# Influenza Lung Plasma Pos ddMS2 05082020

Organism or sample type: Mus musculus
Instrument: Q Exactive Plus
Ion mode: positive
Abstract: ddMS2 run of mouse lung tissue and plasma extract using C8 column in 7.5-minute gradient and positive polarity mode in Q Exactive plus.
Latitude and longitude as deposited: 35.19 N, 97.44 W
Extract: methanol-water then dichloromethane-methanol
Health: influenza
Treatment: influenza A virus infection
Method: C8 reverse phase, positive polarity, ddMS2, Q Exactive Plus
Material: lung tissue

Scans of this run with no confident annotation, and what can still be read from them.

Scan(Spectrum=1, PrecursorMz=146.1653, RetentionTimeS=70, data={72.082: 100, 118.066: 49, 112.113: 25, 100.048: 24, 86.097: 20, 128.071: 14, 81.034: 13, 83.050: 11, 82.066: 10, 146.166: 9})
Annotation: Best structure, with high confidence: spermidine, NCCCCNCCCN (C7H19N3, [M+H]+).

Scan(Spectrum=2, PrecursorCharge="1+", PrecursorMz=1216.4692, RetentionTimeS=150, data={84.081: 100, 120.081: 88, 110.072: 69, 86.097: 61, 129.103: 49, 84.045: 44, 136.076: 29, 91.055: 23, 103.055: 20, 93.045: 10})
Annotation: By mass alone: 120.081 C8H10N+, 110.072 C5H8N3+, 103.055 C8H7+, 93.045 C5H5N2+, 91.055 C7H7+, 86.097 C5H12N+, 84.081 C5H10N+, 84.045 C4H6NO+. Often a marker: 120.081 (phenylalanine immonium), 110.072 (histidine immonium), 91.055 (benzyl or tropylium); isomers are possible. No confident formula. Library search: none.

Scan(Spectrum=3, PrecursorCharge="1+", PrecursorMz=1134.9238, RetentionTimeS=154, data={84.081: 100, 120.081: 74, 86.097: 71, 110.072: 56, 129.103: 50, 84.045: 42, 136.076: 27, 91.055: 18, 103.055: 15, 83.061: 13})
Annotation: By mass alone: 120.081 C8H10N+, 110.072 C5H8N3+, 103.055 C8H7+, 91.055 C7H7+, 86.097 C5H12N+, 84.081 C5H10N+, 84.045 C4H6NO+, 83.061 C4H7N2+. Often a marker: 120.081 (phenylalanine immonium), 110.072 (histidine immonium), 91.055 (benzyl or tropylium); isomers are possible. No confident formula. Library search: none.

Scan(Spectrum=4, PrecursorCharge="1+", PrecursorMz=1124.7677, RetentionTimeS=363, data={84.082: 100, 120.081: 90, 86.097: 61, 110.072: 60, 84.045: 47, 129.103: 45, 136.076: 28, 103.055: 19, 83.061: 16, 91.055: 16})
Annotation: By mass alone: 136.076 C8H10NO+, 120.081 C8H10N+, 110.072 C5H8N3+, 103.055 C8H7+, 91.055 C7H7+, 86.097 C5H12N+, 84.082 C5H10N+, 84.045 C4H6NO+, 83.061 C4H7N2+. Often a marker: 136.076 (tyrosine immonium), 120.081 (phenylalanine immonium), 110.072 (histidine immonium); isomers are possible. No confident formula. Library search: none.
